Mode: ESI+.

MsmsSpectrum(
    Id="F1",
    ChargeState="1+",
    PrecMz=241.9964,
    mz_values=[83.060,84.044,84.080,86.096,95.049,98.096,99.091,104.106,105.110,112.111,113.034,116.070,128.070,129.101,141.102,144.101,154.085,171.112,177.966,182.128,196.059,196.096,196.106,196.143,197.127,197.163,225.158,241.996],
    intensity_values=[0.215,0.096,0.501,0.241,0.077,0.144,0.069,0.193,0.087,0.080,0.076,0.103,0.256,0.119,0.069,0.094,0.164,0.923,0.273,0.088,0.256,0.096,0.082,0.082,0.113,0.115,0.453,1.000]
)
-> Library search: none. No formula scored well. Low-mass fragments fit 84.044 C4H6NO+. RT = 41 s CE 27.

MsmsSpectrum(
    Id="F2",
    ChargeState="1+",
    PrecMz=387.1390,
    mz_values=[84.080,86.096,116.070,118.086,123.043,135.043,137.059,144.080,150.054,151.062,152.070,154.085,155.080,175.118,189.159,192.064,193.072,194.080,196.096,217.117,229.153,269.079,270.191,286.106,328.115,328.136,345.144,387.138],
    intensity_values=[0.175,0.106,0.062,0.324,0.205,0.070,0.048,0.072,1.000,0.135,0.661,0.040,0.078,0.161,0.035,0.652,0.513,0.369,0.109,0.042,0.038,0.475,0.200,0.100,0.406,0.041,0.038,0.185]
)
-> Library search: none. Tentative formulas, best first: C15H20N6NaO5+ (score 0.18, explains 86%). Low-mass fragments fit 155.080 C7H11N2O2+, 152.070 C8H10NO2+, 144.080 C10H10N+, 123.043 C7H7O2+, 118.086 C5H12NO2+, 116.070 C5H10NO2+, 86.096 C5H12N+, 84.080 C5H10N+. Often a marker: 84.080 (lysine or pipecolate immonium); isomers are possible. The spectrum may be mixed. RT = 41 s CE 27.

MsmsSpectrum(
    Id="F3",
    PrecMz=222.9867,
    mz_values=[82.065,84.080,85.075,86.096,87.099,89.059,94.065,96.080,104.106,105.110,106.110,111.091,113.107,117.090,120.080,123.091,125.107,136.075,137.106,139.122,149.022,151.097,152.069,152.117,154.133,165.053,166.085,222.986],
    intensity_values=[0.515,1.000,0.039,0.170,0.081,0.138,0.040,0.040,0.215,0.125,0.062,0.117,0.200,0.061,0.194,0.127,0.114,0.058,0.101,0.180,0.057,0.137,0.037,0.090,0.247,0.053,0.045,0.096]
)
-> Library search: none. No formula scored well. RT = 42 s CE 27.

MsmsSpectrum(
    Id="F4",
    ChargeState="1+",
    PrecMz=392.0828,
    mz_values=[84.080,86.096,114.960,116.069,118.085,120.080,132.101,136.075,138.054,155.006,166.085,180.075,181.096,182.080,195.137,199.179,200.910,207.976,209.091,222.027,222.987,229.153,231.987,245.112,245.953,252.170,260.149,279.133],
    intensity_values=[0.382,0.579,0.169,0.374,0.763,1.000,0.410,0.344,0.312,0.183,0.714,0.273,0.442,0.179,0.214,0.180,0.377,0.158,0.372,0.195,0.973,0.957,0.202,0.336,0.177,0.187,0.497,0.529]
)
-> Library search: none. No formula scored well. Low-mass fragments fit 138.054 C7H8NO2+, 136.075 C8H10NO+, 120.080 C8H10N+, 118.085 C5H12NO2+, 116.069 C5H10NO2+, 86.096 C5H12N+, 84.080 C5H10N+. Often a marker: 136.075 (tyrosine immonium), 120.080 (phenylalanine immonium), 86.096 (leucine or isoleucine immonium); isomers are possible. RT = 42 s CE 27.

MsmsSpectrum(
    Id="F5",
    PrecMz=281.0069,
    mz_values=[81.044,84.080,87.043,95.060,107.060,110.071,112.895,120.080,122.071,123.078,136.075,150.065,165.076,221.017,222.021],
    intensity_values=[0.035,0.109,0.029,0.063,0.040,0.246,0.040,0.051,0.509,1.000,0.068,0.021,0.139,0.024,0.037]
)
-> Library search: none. No formula scored well. Low-mass fragments fit 95.060 C5H7N2+. The spectrum may be mixed. RT = 42 s CE 27.

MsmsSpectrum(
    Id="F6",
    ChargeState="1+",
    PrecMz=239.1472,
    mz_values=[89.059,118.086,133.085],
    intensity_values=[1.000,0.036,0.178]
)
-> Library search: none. No formula scored well. Low-mass fragments fit 133.085 C6H13O3+, 89.059 C4H9O2+. Often a marker: 133.085 (polyethylene glycol unit), 89.059 (polyethylene glycol unit); isomers are possible. RT = 42 s CE 27.

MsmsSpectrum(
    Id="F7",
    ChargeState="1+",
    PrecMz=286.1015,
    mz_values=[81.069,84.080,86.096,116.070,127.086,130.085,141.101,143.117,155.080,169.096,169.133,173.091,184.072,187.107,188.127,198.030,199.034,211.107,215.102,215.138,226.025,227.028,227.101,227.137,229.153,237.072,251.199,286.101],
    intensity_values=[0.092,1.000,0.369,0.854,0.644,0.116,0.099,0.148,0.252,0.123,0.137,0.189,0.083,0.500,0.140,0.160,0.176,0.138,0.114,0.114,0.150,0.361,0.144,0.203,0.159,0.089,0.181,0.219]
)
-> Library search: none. No formula scored well. Low-mass fragments fit 173.091 C7H13N2O3+, 155.080 C7H11N2O2+, 143.117 C7H15N2O+, 141.101 C7H13N2O+, 130.085 C6H12NO2+, 127.086 C6H11N2O+, 116.070 C5H10NO2+, 86.096 C5H12N+, 84.080 C5H10N+, 81.069 C6H9+. Often a marker: 84.080 (lysine or pipecolate immonium); isomers are possible. RT = 43 s CE 27.

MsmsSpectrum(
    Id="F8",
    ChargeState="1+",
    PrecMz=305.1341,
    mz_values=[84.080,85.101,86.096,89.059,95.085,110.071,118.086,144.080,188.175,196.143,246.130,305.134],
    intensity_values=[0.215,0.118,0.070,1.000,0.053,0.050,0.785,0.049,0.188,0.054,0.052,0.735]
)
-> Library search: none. Tentative formulas, best first: C12H21N2O7+ (score 0.85, explains 75%). The first would be C12H20N2O7 as [M+H]+. Assuming C12H21N2O7+: peaks explained: 144.080 C10H10N+, 118.086 C5H12NO2+, 95.085 C7H11+, 89.059 C4H9O2+, 86.096 C5H12N+, 85.101 C6H13+, 84.080 C5H10N+. RT = 43 s CE 27.

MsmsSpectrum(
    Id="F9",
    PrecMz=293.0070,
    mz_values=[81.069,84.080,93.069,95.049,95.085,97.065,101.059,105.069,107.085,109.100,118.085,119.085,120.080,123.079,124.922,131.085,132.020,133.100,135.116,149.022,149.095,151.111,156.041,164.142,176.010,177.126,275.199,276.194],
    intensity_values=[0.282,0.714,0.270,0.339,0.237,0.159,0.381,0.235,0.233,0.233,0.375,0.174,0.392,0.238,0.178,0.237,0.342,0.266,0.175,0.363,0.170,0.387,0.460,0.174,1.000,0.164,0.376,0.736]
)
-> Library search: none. No formula scored well. Low-mass fragments fit 97.065 C6H9O+, 95.049 C6H7O+, 84.080 C5H10N+, 81.069 C6H9+. Often a marker: 84.080 (lysine or pipecolate immonium); isomers are possible. RT = 43 s CE 27.

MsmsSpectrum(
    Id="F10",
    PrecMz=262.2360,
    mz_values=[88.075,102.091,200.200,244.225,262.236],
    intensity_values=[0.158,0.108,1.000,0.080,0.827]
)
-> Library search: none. No formula scored well. Low-mass fragments fit 102.091 C5H12NO+, 88.075 C4H10NO+. RT = 43 s CE 27.

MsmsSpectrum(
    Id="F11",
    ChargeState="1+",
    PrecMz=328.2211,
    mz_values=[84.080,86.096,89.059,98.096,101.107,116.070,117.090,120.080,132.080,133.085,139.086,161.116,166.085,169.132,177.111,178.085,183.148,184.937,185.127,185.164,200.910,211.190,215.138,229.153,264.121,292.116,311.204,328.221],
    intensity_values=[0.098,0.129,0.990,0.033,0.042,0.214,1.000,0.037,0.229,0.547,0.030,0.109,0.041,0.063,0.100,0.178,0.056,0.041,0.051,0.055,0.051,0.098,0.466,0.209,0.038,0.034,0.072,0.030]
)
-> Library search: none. No formula scored well. Low-mass fragments fit 169.132 C9H17N2O+, 161.116 C8H17O3+, 133.085 C6H13O3+, 117.090 C6H13O2+, 116.070 C5H10NO2+, 89.059 C4H9O2+, 86.096 C5H12N+, 84.080 C5H10N+. Often a marker: 133.085 (polyethylene glycol unit), 89.059 (polyethylene glycol unit); isomers are possible. The spectrum may be mixed. RT = 44 s CE 27.

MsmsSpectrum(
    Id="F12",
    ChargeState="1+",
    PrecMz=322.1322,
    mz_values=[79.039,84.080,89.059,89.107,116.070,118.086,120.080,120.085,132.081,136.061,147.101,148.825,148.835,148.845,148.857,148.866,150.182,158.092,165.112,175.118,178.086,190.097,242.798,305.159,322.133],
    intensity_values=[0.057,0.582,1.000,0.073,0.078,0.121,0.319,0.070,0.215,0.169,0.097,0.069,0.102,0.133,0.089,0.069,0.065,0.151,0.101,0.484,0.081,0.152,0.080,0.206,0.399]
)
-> Ion formula probably C13H24NO6S+. The call may need more than this one scan. Estimated probability 0.80. The spectrum may be mixed. RT = 44 s CE 27.
Fragment ions: 322.133 C13H24NO6S+ precursor; 190.097 C12H14O2+•; 178.086 C10H12NO2+; 165.112 C7H17O4+; 147.101 C7H15O3+; 132.081 C9H10N+; 120.080 C8H10N+; 118.086 C5H12NO2+; 116.070 C5H10NO2+; 89.059 C4H9O2+; 84.080 C5H10N+; 79.039 C2H7O3+

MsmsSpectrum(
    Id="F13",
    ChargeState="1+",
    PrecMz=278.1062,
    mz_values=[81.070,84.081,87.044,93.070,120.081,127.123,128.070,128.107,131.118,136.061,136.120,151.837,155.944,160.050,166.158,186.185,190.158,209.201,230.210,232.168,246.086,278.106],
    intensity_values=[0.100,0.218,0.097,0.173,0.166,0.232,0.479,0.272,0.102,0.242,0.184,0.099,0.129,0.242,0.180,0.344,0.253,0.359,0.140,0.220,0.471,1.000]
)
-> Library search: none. No formula scored well. Low-mass fragments fit 136.061 C5H6N5+, 128.107 C7H14NO+, 128.070 C6H10NO2+, 120.081 C8H10N+, 93.070 C7H9+, 87.044 C4H7O2+, 84.081 C5H10N+, 81.070 C6H9+. Often a marker: 136.061 (protonated adenine), 120.081 (phenylalanine immonium), 84.081 (lysine or pipecolate immonium); isomers are possible. RT = 45 s CE 27.

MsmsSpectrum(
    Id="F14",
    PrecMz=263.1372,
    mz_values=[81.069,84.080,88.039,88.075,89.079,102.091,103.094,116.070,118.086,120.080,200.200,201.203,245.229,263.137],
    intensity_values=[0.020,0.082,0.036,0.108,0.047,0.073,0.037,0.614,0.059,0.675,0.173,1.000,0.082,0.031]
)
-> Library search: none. No formula scored well. Low-mass fragments fit 120.080 C8H10N+, 118.086 C5H12NO2+, 116.070 C5H10NO2+, 102.091 C5H12NO+, 88.075 C4H10NO+, 84.080 C5H10N+. Often a marker: 120.080 (phenylalanine immonium); isomers are possible. The spectrum may be mixed. RT = 45 s CE 27.

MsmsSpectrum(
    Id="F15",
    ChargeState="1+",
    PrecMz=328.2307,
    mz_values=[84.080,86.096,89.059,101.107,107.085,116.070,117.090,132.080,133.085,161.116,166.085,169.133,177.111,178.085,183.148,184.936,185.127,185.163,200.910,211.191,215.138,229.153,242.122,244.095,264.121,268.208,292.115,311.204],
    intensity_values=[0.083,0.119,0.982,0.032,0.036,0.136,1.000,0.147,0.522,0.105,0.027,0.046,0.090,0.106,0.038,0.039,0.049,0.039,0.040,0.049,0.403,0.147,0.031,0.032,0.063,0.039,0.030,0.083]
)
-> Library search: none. No formula scored well. Low-mass fragments fit 117.090 C6H13O2+, 116.070 C5H10NO2+, 89.059 C4H9O2+, 86.096 C5H12N+, 84.080 C5H10N+. Often a marker: 89.059 (polyethylene glycol unit); isomers are possible. RT = 45 s CE 27.

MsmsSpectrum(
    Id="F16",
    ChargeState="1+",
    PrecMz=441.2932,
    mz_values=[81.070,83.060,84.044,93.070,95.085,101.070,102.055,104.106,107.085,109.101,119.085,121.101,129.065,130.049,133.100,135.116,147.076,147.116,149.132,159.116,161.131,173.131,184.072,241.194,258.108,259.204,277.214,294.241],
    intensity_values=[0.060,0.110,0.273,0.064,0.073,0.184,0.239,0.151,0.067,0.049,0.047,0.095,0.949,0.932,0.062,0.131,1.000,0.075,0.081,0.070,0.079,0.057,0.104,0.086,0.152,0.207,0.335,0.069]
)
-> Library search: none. No formula scored well. Low-mass fragments fit 173.131 C13H17+, 161.131 C12H17+, 159.116 C12H15+, 149.132 C11H17+, 147.116 C11H15+, 147.076 C5H11N2O3+, 135.116 C10H15+, 133.100 C10H13+, 130.049 C5H8NO3+, 129.065 C5H9N2O2+, 121.101 C9H13+, 107.085 C8H11+, 104.106 C5H14NO+, 102.055 C4H8NO2+, 101.070 C4H9N2O+, 95.085 C7H11+, 93.070 C7H9+, 84.044 C4H6NO+, 83.060 C4H7N2+, 81.070 C6H9+. Often a marker: 104.106 (choline), 84.044 (glutamate or glutamine fragment); isomers are possible. RT = 46 s CE 27.

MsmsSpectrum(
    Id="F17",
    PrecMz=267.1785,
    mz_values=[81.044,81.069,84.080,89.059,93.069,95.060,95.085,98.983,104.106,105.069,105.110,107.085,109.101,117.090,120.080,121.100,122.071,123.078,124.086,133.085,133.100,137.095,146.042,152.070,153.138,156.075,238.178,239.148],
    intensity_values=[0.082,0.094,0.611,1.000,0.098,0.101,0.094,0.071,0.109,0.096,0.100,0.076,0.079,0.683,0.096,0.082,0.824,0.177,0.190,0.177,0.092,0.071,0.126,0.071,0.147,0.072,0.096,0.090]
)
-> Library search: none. No formula scored well. Low-mass fragments fit 156.075 C6H10N3O2+, 153.138 C9H17N2+, 152.070 C8H10NO2+, 137.095 C9H13O+, 133.100 C10H13+, 133.085 C6H13O3+, 121.100 C9H13+, 117.090 C6H13O2+, 109.101 C8H13+, 107.085 C8H11+, 105.069 C8H9+, 104.106 C5H14NO+, 95.085 C7H11+, 93.069 C7H9+, 89.059 C4H9O2+, 84.080 C5H10N+, 81.069 C6H9+. Often a marker: 133.085 (polyethylene glycol unit), 89.059 (polyethylene glycol unit), 84.080 (lysine or pipecolate immonium); isomers are possible. The spectrum may be mixed. RT = 46 s CE 27.

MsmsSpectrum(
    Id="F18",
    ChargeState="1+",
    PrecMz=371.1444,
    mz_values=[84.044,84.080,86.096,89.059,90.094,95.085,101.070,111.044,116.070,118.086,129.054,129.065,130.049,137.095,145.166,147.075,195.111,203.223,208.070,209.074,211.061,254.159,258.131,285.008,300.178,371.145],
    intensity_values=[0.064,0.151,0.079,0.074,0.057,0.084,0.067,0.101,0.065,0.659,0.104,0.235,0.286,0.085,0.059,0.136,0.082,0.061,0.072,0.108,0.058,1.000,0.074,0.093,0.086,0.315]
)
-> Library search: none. No formula scored well. Low-mass fragments fit 147.075 C5H11N2O3+, 137.095 C9H13O+, 130.049 C5H8NO3+, 129.065 C5H9N2O2+, 129.054 C6H9O3+, 118.086 C5H12NO2+, 116.070 C5H10NO2+, 111.044 C6H7O2+, 101.070 C4H9N2O+, 95.085 C7H11+, 89.059 C4H9O2+, 86.096 C5H12N+, 84.080 C5H10N+, 84.044 C4H6NO+. Often a marker: 84.080 (lysine or pipecolate immonium); isomers are possible. RT = 46 s CE 27.

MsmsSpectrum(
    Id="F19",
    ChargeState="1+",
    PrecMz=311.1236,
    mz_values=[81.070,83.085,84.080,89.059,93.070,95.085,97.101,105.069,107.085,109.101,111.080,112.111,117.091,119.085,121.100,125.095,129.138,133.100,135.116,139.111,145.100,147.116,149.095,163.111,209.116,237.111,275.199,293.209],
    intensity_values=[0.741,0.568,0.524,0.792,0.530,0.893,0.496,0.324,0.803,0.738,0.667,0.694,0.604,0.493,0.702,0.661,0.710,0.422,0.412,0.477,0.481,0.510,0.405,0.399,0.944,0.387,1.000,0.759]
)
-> Ion formula probably C14H19N2O6+. The call may need more than this one scan. Estimated probability 0.73. The spectrum may be mixed. RT = 47 s CE 27.
Fragment ions: 237.111 C13H17O4+ loss of CH2N2O2; 209.116 C12H17O3+; 163.111 C11H15O+; 149.095 C10H13O+; 147.116 C11H15+; 145.100 C11H13+; 139.111 C9H15O+; 135.116 C10H15+; 133.100 C10H13+; 125.095 C8H13O+; 121.100 C9H13+; 119.085 C9H11+; 117.091 C6H13O2+; 112.111 C7H14N+; 111.080 C7H11O+; 109.101 C8H13+; 107.085 C8H11+; 105.069 C8H9+; 97.101 C7H13+; 95.085 C7H11+; 93.070 C7H9+; 89.059 C4H9O2+; 84.080 C5H10N+; 83.085 C6H11+; 81.070 C6H9+

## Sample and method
Species: Helicoverpa armigera
Acquired on: Thermo Fusion Tribrid Orbitrap
Medium: artificial diet
Treatment: artificial diet (control)
Method: positive mode
Time: mid response (12-24 h)
Material: whole larvae
This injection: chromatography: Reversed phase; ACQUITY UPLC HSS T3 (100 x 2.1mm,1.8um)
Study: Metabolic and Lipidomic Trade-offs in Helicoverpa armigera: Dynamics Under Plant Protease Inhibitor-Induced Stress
